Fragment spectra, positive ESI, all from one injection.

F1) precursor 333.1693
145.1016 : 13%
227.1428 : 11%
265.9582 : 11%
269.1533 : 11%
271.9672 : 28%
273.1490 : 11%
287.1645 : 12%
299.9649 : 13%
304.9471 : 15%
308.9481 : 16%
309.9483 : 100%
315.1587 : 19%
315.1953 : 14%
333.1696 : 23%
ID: Ion formula C19H25O5+; adduct and structure open. Much of the strong signal is not assigned to this ion. tR 0.5 min.

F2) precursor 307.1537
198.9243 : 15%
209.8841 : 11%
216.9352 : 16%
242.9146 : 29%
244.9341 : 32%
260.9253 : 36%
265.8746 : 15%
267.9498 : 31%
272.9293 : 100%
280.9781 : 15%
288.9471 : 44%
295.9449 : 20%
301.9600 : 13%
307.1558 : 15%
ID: Ion formula C17H23O5+; adduct and structure open. Much of the strong signal is not assigned to this ion. tR 0.5 min.

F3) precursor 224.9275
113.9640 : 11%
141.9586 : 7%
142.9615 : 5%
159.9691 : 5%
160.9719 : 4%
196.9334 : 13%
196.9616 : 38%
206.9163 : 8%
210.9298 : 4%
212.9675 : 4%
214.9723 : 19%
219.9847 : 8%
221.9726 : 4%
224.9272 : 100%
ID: Reads as inorganic or metal-containing ion. Estimated probability 0.80. tR 0.6 min.

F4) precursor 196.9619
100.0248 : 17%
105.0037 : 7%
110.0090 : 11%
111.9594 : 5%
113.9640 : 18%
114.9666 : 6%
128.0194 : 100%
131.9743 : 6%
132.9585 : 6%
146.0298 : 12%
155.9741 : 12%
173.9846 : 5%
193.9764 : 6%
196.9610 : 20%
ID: Reads as inorganic or metal-containing ion. This scan alone may not settle the call. Estimated probability 0.77. tR 0.6 min.

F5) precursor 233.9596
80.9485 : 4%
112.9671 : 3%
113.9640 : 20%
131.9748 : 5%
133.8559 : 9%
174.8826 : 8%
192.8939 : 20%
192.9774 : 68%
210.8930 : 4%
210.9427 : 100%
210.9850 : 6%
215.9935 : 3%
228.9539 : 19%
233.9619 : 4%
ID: Reads as inorganic or metal-containing ion. Estimated probability 0.80. tR 0.6 min.

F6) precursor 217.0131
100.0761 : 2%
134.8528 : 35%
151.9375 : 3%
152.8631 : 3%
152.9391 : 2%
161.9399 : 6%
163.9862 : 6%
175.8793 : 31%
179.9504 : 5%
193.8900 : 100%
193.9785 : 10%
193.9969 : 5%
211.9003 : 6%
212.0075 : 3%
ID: Reads as inorganic or metal-containing ion. Estimated probability 0.80. tR 0.7 min.

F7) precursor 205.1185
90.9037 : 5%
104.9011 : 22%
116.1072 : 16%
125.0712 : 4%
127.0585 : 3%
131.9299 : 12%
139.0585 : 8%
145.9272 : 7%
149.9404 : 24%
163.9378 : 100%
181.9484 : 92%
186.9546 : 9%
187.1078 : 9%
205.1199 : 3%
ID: Ion formula C8H17N2O4+; adduct and structure open. This scan alone may not settle the call. Much of the strong signal is not assigned to this ion. tR 0.7 min.

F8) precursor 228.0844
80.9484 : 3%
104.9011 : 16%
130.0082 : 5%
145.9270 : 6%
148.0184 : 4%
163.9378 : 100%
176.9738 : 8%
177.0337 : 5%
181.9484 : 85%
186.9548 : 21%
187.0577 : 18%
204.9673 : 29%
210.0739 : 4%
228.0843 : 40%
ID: Tentative composition C8H15NNaO5+. The call may need more than this one scan. Much of the strong signal is not assigned to this ion. tR 0.8 min.

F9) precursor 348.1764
110.0604 : 26% "C6H8NO+"
128.0708 : 14% "C6H10NO2+"
134.0601 : 25% "C8H8NO+"
135.0443 : 22% "C8H7O2+"
138.0549 : 15% "C7H8NO2+"
152.0706 : 18% "C8H10NO2+ (loss of C6H16N2O5)"
194.0812 : 37%
235.1080 : 15% "C12H15N2O3+ (loss of C2H11NO4)"
236.0913 : 13% "C12H14NO4+ (loss of C2H12N2O3)"
295.1290 : 15% "C14H19N2O5+ (loss of 2 H2O + NH3)"
313.1394 : 21% "C14H21N2O6+ (loss of H2O + NH3)"
330.1685 : 16%
331.1504 : 31% "C14H23N2O7+ (loss of NH3)"
348.1777 : 100% "precursor"
ID: Tentative composition C14H26N3O7+. Estimated probability 0.88. tR 0.8 min.

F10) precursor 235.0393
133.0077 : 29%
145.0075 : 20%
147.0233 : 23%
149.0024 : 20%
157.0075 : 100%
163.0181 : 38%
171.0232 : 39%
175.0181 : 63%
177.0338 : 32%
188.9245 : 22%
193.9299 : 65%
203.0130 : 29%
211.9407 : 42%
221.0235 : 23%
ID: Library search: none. No formula scored well. Losses from the precursor: CH4O to 203.0130, C2H4O2 to 175.0181, CH2O2 + H2O to 171.0232. tR 0.9 min.

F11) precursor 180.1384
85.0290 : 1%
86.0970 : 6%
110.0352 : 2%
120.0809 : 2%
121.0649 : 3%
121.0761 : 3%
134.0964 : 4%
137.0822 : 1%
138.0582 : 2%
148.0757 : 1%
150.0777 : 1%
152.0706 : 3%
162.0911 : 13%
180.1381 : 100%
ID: Tentative composition C11H18NO+. tR 1.0 min.

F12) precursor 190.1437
88.0762 : 43% "C4H10NO+ (loss of C5H10O2)"
112.0760 : 16% "C6H10NO+ (loss of C3H10O2)"
114.0916 : 12% "C6H12NO+ (loss of C3H8O2)"
121.0079 : 13%
121.9664 : 19%
130.0863 : 17% "C6H12NO2+ (loss of C3H8O)"
132.0576 : 17%
132.1020 : 22% "C6H14NO2+ (loss of C3H6O)"
139.0182 : 12%
140.0706 : 15%
144.1019 : 18% "C7H14NO2+ (loss of C2H6O)"
158.1176 : 17% "C8H16NO2+ (loss of CH4O)"
172.0975 : 13%
190.1438 : 100% "precursor"
ID: Likely formula C9H19NO3 ([M+H]+, ion C9H20NO3+). Estimated probability 0.81. tR 1.1 min.

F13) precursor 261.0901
82.0657 : 5% "C5H8N+ (loss of C5H9NO4S)"
101.0424 : 14% "C5H9S+ (loss of C5H8N2O4)"
110.0604 : 19% "C6H8NO+ (loss of C4H9NO3S)"
127.0867 : 8% "C6H11N2O+ (loss of C4H6O3S)"
128.0707 : 5% "C6H10NO2+ (loss of C4H7NO2S)"
151.0865 : 11% "C8H11N2O+ (loss of C2H6O3S)"
152.0706 : 9% "C8H10NO2+ (loss of C2H7NO2S)"
169.0972 : 24% "C8H13N2O2+ (loss of C2H4O2S)"
172.0426 : 100% "C7H10NO2S+ (loss of C3H7NO2)"
211.1077 : 23% "C10H15N2O3+ (loss of H2OS)"
215.0850 : 5% "C9H15N2O2S+ (loss of CH2O2)"
229.1183 : 13% "C10H17N2O4+ (loss of S)"
244.0635 : 6% "C10H14NO4S+ (loss of NH3)"
261.0899 : 11% "precursor"
ID: Tentative composition C10H17N2O4S+. This scan alone may not settle the call. Estimated probability 0.87. tR 1.4 min.

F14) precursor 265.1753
83.0498 : 4% "C5H7O+ (loss of C6H18N2O4)"
84.0450 : 5% "C4H6NO+ (loss of C7H19NO4)"
110.0603 : 5% "C6H8NO+ (loss of C5H17NO4)"
111.0443 : 17% "C6H7O2+ (loss of C5H18N2O3)"
126.0552 : 17% "C6H8NO2+ (loss of C5H17NO3)"
128.0707 : 34% "C6H10NO2+ (loss of C5H15NO3)"
152.0705 : 4%
156.0653 : 3%
170.0812 : 100% "C8H12NO3+ (loss of C3H13NO2)"
188.0918 : 55% "C8H14NO4+ (loss of C3H11NO)"
205.1211 : 3%
219.1368 : 5%
220.1176 : 8% "C9H18NO5+ (loss of C2H7N)"
247.1333 : 6%
ID: Likely formula C11H21NO5 ([M+NH4]+, ion C11H25N2O5+). Estimated probability 0.82. tR 1.5 min.

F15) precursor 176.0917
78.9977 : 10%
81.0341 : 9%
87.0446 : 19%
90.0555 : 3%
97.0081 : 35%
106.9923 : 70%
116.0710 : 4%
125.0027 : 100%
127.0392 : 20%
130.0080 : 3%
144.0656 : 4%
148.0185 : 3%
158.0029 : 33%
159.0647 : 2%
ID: Ion formula C7H14NO4+; adduct and structure open. Much of the strong signal is not assigned to this ion. tR 2.0 min.

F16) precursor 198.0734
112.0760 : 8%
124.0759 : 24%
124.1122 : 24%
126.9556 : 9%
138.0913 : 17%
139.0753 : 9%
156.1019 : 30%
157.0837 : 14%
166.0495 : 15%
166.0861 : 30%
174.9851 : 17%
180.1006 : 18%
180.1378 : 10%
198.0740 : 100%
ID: Ion formula C7H13NNaO4+; adduct and structure open. This ion alone may not settle the call. tR 2.0 min.

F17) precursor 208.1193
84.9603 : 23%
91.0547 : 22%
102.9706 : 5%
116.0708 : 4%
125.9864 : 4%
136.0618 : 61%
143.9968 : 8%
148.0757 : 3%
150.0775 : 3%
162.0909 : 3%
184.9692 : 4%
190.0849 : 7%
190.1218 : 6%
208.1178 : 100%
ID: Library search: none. No formula scored well. Fragments with one fitting formula: 150.0775 C6H8N5+, 136.0618 C5H6N5+, 116.0708 C5H10NO2+. tR 2.3 min.

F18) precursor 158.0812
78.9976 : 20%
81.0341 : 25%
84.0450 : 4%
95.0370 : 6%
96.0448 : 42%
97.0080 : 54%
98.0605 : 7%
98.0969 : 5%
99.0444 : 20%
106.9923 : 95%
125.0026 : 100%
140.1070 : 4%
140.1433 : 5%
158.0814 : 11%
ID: Ion formula C7H12NO3+; adduct and structure open. Much of the strong signal is not assigned to this ion. tR 2.3 min.

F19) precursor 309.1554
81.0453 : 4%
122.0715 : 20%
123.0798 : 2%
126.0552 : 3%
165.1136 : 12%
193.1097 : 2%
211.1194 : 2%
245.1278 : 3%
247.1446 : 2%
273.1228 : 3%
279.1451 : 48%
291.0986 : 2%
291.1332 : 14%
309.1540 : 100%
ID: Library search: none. Formula candidates: C14H21N4O4+ (score 0.36, explains 69%). Losses from the precursor: CH2O to 279.1451. Fragments with one fitting formula: 165.1136 C8H13N4+, 126.0552 C6H8NO2+, 122.0715 C6H8N3+. tR 2.4 min.

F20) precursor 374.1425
111.0425 : 2% "C4H8NaO2+"
115.0391 : 4% "C5H7O3+"
140.0705 : 5% "C7H10NO2+"
148.1121 : 2% "C10H14N+"
155.0310 : 1% "C5H8NaO4+"
166.1224 : 3% "C10H16NO+"
172.0968 : 20% "C8H14NO3+"
183.0629 : 2% "C7H12NaO4+ (loss of C7H13NO5)"
212.0893 : 2% "C8H15NNaO4+ (loss of C6H10O5)"
298.1249 : 3%
316.1366 : 17% "C12H23NNaO7+ (loss of C2H2O2)"
330.1511 : 5%
357.1141 : 1%
374.1406 : 100% "precursor"
ID: Likely formula C14H25NO9 ([M+Na]+, ion C14H25NNaO9+). This ion alone may not settle the call. Estimated probability 0.74. tR 2.8 min.

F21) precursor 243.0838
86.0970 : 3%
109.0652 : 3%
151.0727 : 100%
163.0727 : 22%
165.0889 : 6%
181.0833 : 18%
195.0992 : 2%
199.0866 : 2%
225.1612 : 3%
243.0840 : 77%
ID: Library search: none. Formula candidates: C9H16NaO6+ (score 0.24, explains 63%). tR 3.1 min.

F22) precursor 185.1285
83.0861 : 23% "C6H11+ (loss of C3H6N2O2)"
84.9603 : 4%
86.0970 : 2%
97.0653 : 2%
125.0600 : 3%
125.0963 : 5% "C8H13O+ (loss of CH4N2O)"
126.0915 : 100% "C7H12NO+ (loss of C2H5NO)"
140.1070 : 2%
167.1065 : 2%
168.1019 : 6% "C9H14NO2+ (loss of NH3)"
185.1286 : 29% "precursor"
ID: Likely formula C9H16N2O2 ([M+H]+, ion C9H17N2O2+). Estimated probability 0.77. tR 3.2 min.

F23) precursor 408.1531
87.0447 : 3%
89.0603 : 23% "C4H9O2+"
117.0549 : 100% "C5H9O3+"
133.0861 : 16%
161.0812 : 8% "C7H13O4+"
177.1123 : 7% "C8H17O4+"
311.1700 : 53% "C13H27O8+ (loss of H3NO3S)"
328.1968 : 6% "C13H30NO8+ (loss of SO3)"
ID: Likely formula C13H26O11S ([M+NH4]+, ion C13H30NO11S+). Estimated probability 0.89. tR 3.2 min.
Structure candidates for C13H26O11S [M+NH4]+, most likely first: COC(=O)COCCOCCOCCOCCOCCOS(=O)(=O)O (in silico) (19%); other (81%)

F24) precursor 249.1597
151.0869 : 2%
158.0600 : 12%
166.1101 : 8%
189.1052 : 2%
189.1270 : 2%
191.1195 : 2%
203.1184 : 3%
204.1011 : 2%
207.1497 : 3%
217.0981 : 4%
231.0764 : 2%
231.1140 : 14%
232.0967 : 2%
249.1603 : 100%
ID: Tentative composition C14H21N2O2+. tR 3.5 min.

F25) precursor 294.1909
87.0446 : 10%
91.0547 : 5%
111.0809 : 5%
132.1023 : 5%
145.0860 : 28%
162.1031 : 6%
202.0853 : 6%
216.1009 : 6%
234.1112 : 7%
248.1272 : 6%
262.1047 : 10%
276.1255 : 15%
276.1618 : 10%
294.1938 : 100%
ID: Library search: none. No formula scored well. Fragments with one fitting formula: 145.0860 C7H13O3+, 132.1023 C6H14NO2+, 111.0809 C7H11O+, 91.0547 C7H7+. tR 3.8 min.

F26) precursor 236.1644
91.0548 : 61% "C7H7+ (loss of C7H15NO2)"
101.0602 : 54% "C5H9O2+ (loss of C9H13N)"
126.0552 : 4% "C6H8NO2+ (loss of C8H14)"
138.0550 : 7% "C7H8NO2+ (loss of C7H14)"
144.1020 : 16% "C7H14NO2+ (loss of C7H8)"
148.0756 : 5% "C9H10NO+ (loss of C5H12O)"
176.0698 : 3%
190.0851 : 3%
190.1222 : 4% "C12H16NO+ (loss of C2H6O)"
204.1021 : 6%
204.1213 : 9%
218.0808 : 6%
218.1164 : 9%
236.1646 : 100% "precursor"
ID: Ion formula C14H22NO2+; adduct and structure open. Estimated probability 0.99. tR 3.8 min.
Structure candidates, most likely first: benzyl-(4-methoxy-4-oxobutyl)-dimethylazanium, COC(=O)CCC[N+](C)(C)Cc1ccccc1 as [M]+ (24%); 5-(1-phenylpropan-2-ylamino)pentanoic acid, CC(Cc1ccccc1)NCCCCC(=O)O as [M+H]+ (5%); other (71%)

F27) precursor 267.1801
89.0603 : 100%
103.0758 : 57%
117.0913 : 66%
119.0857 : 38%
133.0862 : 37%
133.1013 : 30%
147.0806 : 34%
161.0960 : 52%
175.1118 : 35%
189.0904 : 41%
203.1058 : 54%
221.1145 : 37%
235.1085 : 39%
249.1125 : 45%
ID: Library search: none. No formula scored well. Fragments with one fitting formula: 117.0913 C6H13O2+, 103.0758 C5H11O2+. tR 3.9 min.

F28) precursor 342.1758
87.0447 : 63% "C4H7O2+"
89.0603 : 18% "C4H9O2+"
103.0394 : 27% "C4H7O3+"
103.0758 : 12% "C5H11O2+"
113.0601 : 7% "C6H9O2+"
117.0549 : 100% "C5H9O3+"
133.0860 : 11%
161.0809 : 6% "C7H13O4+ (loss of C6H15NO5)"
182.0497 : 4%
261.1116 : 5%
289.1071 : 5%
307.1170 : 9%
307.1531 : 4%
325.1235 : 7%
ID: Tentatively COC(=O)COCCOCCOCCOCCOCC(=O)O (C13H24O9, [M+NH4]+). Likely class: Carboxylic acids and derivatives. Estimated probability 0.53. tR 4.0 min.
Structure candidates for C13H24O9 [M+NH4]+, most likely first: COC(=O)COCCOCCOCCOCCOCC(=O)O (53%); other (47%)

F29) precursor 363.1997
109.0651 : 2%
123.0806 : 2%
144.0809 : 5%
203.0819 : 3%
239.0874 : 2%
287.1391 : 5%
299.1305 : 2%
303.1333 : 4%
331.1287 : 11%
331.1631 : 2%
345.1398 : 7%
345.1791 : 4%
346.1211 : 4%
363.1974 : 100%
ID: Tentative composition C15H32NaO8+. This ion alone may not settle the call. tR 4.1 min.

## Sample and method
Source given for the study: environmental samples
Instrument: Q Exactive
Preparation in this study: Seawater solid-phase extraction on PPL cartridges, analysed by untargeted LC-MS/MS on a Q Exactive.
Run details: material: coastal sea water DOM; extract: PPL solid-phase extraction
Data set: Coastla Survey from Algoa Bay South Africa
